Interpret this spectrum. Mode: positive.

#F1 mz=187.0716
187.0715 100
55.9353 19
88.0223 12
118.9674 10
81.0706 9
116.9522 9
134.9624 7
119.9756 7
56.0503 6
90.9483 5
Ion formula probably C7H11N2O4+. This scan alone may not settle the call. Elutes at 1.5 min.

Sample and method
Organism or sample type: Mus musculus
MS platform: Q Exactive
Preparation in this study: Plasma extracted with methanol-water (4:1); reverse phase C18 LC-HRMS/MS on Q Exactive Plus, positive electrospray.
Run details: health: healthy; method: C18 positive, Q Exactive Plus; material: blood plasma; treatment: prebiotic; strain: C57Bl/6j; extract: methanol-water (4:1)
Dataset: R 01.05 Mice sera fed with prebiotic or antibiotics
Tags: C57Bl/6, Mice, plasma
MassIVE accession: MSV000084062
